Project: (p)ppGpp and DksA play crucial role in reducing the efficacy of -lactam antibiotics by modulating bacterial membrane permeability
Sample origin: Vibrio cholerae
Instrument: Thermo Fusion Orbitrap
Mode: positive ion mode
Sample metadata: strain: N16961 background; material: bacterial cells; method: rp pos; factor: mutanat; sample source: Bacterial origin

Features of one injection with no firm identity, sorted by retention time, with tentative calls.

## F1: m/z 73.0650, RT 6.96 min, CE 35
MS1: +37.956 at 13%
peak 54.1151 I=33
peak 55.0545 I=100 C4H7+ loss of H2O
peak 55.6416 I=30
peak 73.0652 I=61 precursor
Annotation?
Ion C4H9O+, likely [M+H]+ of C4H8O; structure open. Likely class: Organooxygen compounds. A better scan would help confirm this.
Candidates for C4H8O [M+H]+, with the chance of each: Butanone, CCC(C)=O, p=42%; 2-methylpropanal, CC(C)C=O, p=10%; not listed, p=48%

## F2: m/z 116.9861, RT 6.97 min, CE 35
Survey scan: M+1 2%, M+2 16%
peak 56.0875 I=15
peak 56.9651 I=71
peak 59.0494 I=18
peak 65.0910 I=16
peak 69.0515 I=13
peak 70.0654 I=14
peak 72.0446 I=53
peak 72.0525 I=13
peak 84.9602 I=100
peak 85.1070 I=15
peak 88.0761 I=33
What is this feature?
Reads as inorganic or metal-containing ion. A better scan would help confirm this.

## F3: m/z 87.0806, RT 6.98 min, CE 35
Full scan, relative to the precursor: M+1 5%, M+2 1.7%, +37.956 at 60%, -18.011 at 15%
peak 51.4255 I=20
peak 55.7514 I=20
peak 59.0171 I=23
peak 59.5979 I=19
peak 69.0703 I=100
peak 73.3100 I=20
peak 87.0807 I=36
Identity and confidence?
Composition C5H11O+; not identified further.

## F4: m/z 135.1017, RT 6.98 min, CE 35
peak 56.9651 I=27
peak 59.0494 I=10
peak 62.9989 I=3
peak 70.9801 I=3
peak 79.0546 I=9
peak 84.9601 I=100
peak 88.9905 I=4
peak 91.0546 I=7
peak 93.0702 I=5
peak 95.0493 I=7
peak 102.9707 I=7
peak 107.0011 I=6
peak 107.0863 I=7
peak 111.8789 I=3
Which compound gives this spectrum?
Best ion formula, uncertain: C6H15O3+. Much of the strong signal is not assigned to this ion. The spectrum may be mixed.

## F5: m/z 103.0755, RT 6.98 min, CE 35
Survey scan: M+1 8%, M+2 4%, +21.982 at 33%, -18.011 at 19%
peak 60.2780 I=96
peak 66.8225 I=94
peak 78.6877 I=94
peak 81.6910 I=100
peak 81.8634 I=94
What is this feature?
Best ion formula, uncertain: C5H11O2+. A better scan would help confirm this. Much of the strong signal is not assigned to this ion.

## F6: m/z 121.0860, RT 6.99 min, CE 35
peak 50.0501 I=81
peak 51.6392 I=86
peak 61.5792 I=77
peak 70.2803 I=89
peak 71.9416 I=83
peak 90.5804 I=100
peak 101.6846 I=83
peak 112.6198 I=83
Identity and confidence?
Best ion formula, uncertain: C5H13O3+. A better scan would help confirm this. Much of the strong signal is not assigned to this ion. The spectrum may be mixed.

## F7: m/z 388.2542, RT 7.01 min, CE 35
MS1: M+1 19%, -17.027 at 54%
peak 73.0470 I=20
peak 74.0985 I=14
peak 89.0602 I=100 C4H9O2+ (*CCOCCO)
peak 93.0767 I=16
peak 133.0862 I=50 C6H13O3+ (*CCOCCOCCO)
peak 133.0916 I=14
peak 133.8341 I=13
peak 177.1130 I=17 C8H17O4+ (*CCOCCOCCOCCO)
peak 204.1305 I=14
peak 371.2301 I=40 C16H35O9+ loss of NH3
Best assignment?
[M+NH4]+ of C16H34O9, probably Octaethylene glycol, OCCOCCOCCOCCOCCOCCOCCOCCO. Likely class: Organooxygen compounds.
Candidates for C16H34O9 [M+NH4]+, with the chance of each: Octaethylene glycol, OCCOCCOCCOCCOCCOCCOCCOCCO, p=87%; not listed, p=13%

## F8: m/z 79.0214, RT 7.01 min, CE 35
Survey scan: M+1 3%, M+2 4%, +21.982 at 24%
peak 50.3352 I=5
peak 52.0347 I=4
peak 53.9833 I=4
peak 56.6635 I=4
peak 61.0110 I=23 C2H5S+ loss of H2O
peak 61.3774 I=4
peak 62.0186 I=6
peak 63.9981 I=100
peak 79.0217 I=75 precursor
Annotation?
[M+H]+ of C2H6OS: Dimethyl sulfoxide, C[S+](C)[O-].
Candidates for C2H6OS [M+H]+, with the chance of each: Dimethyl sulfoxide, C[S+](C)[O-], p=90%; not listed, p=10%
